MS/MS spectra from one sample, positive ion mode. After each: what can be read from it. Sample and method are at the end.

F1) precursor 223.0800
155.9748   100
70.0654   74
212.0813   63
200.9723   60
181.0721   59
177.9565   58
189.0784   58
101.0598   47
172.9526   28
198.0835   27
By mass alone: 101.0598 C5H9O2+, 70.0654 C4H8N+. Retention time: 0.7 min.

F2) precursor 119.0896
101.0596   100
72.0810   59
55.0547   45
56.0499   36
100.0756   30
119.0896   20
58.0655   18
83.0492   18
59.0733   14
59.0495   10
No annotation. Retention time: 0.3 min.

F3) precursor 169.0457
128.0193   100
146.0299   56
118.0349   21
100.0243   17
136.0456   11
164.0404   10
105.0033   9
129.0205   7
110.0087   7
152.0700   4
Reads as magnesium adduct ion (MgC5H9N2O3+). Retention time: 0.2 min.

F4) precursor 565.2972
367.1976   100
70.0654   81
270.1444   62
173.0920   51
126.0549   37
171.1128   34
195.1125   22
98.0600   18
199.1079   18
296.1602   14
Tentative formulas, best first: C26H41N6O8+ 0.09. By mass alone: 173.0920 C7H13N2O3+, 126.0549 C6H8NO2+, 70.0654 C4H8N+. Retention time: 0.5 min.

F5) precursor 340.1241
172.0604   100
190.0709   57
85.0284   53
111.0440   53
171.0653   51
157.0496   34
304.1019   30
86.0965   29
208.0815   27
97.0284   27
Best ion formula, uncertain: C12H22NO10+. Retention time: 0.3 min.
Structure candidates for C12H18O10 [M+NH4]+, most likely first: 0.14 Lepidimoic acid, CC1OC(O)C(OC2OC(C(=O)O)=CC(O)C2O)C(O)C1O | 0.86 none of these

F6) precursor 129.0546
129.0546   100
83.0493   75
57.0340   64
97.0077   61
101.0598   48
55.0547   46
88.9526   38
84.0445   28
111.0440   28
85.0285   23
Mass differences fit H2O to 111.0440, CO to 101.0598, CH2O2 to 83.0493, C2H2O3 to 55.0547. By mass alone: 101.0598 C5H9O2+, 83.0493 C5H7O+, 57.0340 C3H5O+. Retention time: 0.7 min.

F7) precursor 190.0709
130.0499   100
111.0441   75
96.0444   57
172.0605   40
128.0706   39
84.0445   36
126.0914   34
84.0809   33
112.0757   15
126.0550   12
[M+H]+ of C7H11NO5, probably N-acetyl-dl-glutamic acid, CC(=O)NC(CCC(=O)O)C(=O)O. Retention time: 0.3 min.
Structure candidates for C7H11NO5 [M+H]+, most likely first: 0.80 N-acetyl-dl-glutamic acid, CC(=O)NC(CCC(=O)O)C(=O)O | 0.20 none of these

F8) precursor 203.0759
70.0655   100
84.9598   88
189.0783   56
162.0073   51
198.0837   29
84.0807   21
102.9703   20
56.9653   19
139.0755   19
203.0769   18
Unassigned. Retention time: 0.6 min.

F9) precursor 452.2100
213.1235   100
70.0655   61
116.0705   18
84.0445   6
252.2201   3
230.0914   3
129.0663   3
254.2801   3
By mass alone: 116.0705 C5H10NO2+, 84.0445 C4H6NO+, 70.0655 C4H8N+. Retention time: 0.9 min.

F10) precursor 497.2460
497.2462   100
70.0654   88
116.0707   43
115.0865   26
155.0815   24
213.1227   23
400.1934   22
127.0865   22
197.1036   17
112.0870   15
By mass alone: 116.0707 C5H10NO2+, 115.0865 C5H11N2O+, 70.0654 C4H8N+. Retention time: 0.5 min.

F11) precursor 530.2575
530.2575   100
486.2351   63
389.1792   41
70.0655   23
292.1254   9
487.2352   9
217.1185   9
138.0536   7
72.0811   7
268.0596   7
The ion is C24H37N5NaO7+. Class: Polypeptides. Another ion of the same compound would help confirm this. Retention time: 0.6 min.

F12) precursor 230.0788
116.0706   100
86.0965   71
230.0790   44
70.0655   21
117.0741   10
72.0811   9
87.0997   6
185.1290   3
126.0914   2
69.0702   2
Tentative formulas, best first: C6H17NO6P+ 0.66; C11H13NNaO3+ 0.13. If C6H17NO6P+: peaks explained: 116.0706 C5H10NO2+, 86.0965 C5H12N+, 72.0811 C4H10N+, 70.0655 C4H8N+. Retention time: 0.8 min.

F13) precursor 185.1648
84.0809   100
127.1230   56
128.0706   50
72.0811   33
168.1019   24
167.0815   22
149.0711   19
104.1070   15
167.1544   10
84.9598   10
The ion is C10H21N2O+. A better scan would help confirm this. Retention time: 0.3 min.

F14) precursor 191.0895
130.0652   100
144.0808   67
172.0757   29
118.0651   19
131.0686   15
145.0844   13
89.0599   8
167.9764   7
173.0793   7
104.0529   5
Likely formula C11H11NO2 ([M+H]+, ion C11H12NO2+). Class: Indoles and derivatives. The selected precursor is its M+1 isotope peak. Retention time: 0.8 min.

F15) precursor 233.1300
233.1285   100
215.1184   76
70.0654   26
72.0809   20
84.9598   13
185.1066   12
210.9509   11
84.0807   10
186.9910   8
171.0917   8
Mass differences fit H2O to 215.1184. By mass alone: 84.0807 C5H10N+, 72.0809 C4H10N+, 70.0654 C4H8N+. Retention time: 0.7 min.

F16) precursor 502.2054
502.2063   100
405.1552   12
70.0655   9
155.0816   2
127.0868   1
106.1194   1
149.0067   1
By mass alone: 155.0816 C7H11N2O2+, 127.0868 C6H11N2O+, 70.0655 C4H8N+. Retention time: 0.5 min.

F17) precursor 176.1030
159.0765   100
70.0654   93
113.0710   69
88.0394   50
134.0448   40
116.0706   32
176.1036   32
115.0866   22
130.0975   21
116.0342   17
[M+H]+ of C6H13N3O3, probably Citrulline, NC(=O)NCCCC(N)C(=O)O. Retention time: 0.3 min.
Structure candidates for C6H13N3O3 [M+H]+, most likely first: 0.80 Citrulline, NC(=O)NCCCC(N)C(=O)O | 0.20 none of these

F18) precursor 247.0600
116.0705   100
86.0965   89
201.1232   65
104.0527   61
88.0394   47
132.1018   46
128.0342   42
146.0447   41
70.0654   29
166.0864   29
By mass alone: 116.0705 C5H10NO2+, 88.0394 C3H6NO2+, 86.0965 C5H12N+. Retention time: 0.5 min.

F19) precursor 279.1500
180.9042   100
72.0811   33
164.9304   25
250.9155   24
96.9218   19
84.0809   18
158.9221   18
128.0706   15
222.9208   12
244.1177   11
By mass alone: 128.0706 C6H10NO2+, 84.0809 C5H10N+, 72.0811 C4H10N+. Retention time: 0.2 min.

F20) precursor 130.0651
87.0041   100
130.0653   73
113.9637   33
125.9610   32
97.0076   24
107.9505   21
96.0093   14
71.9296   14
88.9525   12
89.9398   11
Best ion formula, uncertain: C9H8N+. A better scan would help confirm this. Much of the strong signal is not assigned to this ion. Retention time: 0.8 min.

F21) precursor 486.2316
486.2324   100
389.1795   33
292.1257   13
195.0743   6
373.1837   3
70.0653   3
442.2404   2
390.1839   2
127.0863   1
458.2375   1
Assigned ions: 389.1795 C17H26N4NaO5+, 373.1837 C17H26N4NaO4+, 195.0743 C7H12N2NaO3+, 127.0863 C6H11N2O+, 70.0653 C4H8N+. Likely NCC(=O)N1CCCC1C(=O)N1CCCC1C(=O)N1CCCC1C(=O)N1CCCC1C(=O)O or a close isomer (C22H33N5O6, [M+Na]+). Class: Polypeptides. Retention time: 0.5 min.
Structure candidates for C22H33N5O6 [M+Na]+, most likely first: 0.76 NCC(=O)N1CCCC1C(=O)N1CCCC1C(=O)N1CCCC1C(=O)N1CCCC1C(=O)O | 0.24 none of these

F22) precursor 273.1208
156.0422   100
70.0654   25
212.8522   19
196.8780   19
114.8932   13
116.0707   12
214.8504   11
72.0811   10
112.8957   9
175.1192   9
Likely formula C10H22N2O4 ([M+K]+, ion C10H22KN2O4+). Another ion of the same compound would help confirm this. Retention time: 0.3 min.

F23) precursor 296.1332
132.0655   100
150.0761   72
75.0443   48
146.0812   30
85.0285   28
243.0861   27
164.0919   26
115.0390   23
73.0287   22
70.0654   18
Best ion formula, uncertain: C11H22NO8+. Retention time: 0.3 min.

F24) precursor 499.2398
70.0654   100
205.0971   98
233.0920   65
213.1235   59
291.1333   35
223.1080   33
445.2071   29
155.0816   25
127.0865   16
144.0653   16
Tentative formulas, best first: C22H35N4O9+ 0.20. Mass differences fit 3 H2O to 445.2071. By mass alone: 155.0816 C7H11N2O2+, 127.0865 C6H11N2O+, 70.0654 C4H8N+. Retention time: 0.4 min.

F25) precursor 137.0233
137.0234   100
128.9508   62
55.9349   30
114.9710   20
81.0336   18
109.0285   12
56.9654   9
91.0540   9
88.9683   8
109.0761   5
Reads as inorganic or metal-containing ion. Retention time: 0.8 min.

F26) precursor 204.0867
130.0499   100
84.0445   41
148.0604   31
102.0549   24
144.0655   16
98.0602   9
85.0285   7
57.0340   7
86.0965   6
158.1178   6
Tentatively 2-(propanoylamino)pentanedioic acid, CCC(=O)NC(CCC(=O)O)C(=O)O or a related isomer (C8H13NO5, [M+H]+). Class: Carboxylic acids and derivatives. Retention time: 0.4 min.
Structure candidates for C8H13NO5 [M+H]+, most likely first: 0.41 2-(propanoylamino)pentanedioic acid, CCC(=O)NC(CCC(=O)O)C(=O)O | 0.59 none of these

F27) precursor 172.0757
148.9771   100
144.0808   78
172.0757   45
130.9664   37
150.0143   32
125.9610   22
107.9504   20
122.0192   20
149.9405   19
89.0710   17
The ion is C11H10NO+. Another ion of the same compound would help confirm this. Much of the strong signal is not assigned to this ion. Retention time: 0.8 min.

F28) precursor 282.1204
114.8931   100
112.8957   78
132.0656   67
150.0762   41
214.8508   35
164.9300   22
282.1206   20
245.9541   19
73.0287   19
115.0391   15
Best ion formula, uncertain: C11H21KN3O3+. Another ion of the same compound would help confirm this. Much of the strong signal is not assigned to this ion. Retention time: 0.3 min.

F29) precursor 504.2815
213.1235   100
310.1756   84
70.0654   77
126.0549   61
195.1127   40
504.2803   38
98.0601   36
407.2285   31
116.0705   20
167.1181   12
Tentatively O=C(O)C1CCCN1C(=O)C1CCCN1C(=O)C1CCCN1C(=O)C1CCCN1C(=O)C1CCCN1 or a related isomer (C25H37N5O6, [M+H]+). Retention time: 0.7 min.
Structure candidates for C25H37N5O6 [M+H]+, most likely first: 0.46 O=C(O)C1CCCN1C(=O)C1CCCN1C(=O)C1CCCN1C(=O)C1CCCN1C(=O)C1CCCN1 | 0.54 none of these

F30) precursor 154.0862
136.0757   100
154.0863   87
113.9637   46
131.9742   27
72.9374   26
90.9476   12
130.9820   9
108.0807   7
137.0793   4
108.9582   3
The ion is C8H12NO2+. Retention time: 0.6 min.

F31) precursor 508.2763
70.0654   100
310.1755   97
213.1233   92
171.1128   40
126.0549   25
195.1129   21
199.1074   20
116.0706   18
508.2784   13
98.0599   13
Assigned ions: 310.1755 C15H24N3O4+, 213.1233 C10H17N2O3+, 171.1128 C8H15N2O2+, 70.0654 C4H8N+. Tentatively CC(O)C(N)C(=O)N1CCCC1C(=O)N1CCCC1C(=O)N1CCCC1C(=O)N1CCCC1C(=O)O or a related isomer (C24H37N5O7, [M+H]+). Class: Polypeptides. Retention time: 0.6 min.
Structure candidates for C24H37N5O7 [M+H]+, most likely first: 0.67 CC(O)C(N)C(=O)N1CCCC1C(=O)N1CCCC1C(=O)N1CCCC1C(=O)N1CCCC1C(=O)O | 0.33 none of these

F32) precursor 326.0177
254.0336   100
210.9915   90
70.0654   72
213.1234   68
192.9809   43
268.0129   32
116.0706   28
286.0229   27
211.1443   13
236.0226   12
Tentative formulas, best first: C9H12NO10S+ 0.38. By mass alone: 116.0706 C5H10NO2+, 70.0654 C4H8N+. Retention time: 0.8 min.

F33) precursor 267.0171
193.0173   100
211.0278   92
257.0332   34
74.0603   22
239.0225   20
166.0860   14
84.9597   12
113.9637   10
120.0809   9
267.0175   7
Reads as metal adduct ion. Retention time: 0.9 min.

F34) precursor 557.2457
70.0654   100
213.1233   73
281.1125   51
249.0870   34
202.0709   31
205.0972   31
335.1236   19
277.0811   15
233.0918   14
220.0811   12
Tentative formulas, best first: C24H37N4O11+ 0.13. By mass alone: 70.0654 C4H8N+. Retention time: 0.5 min.

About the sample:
Organism or sample type: Homo sapiens
Instrument: Q Exactive
Study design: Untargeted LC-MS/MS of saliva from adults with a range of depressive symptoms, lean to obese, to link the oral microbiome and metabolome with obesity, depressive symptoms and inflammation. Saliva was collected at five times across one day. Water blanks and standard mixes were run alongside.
Material: saliva
Time: waking
Extract: 80% methanol
Dataset: SEED - Saliva Dataset
Keywords: saliva, human, SEED
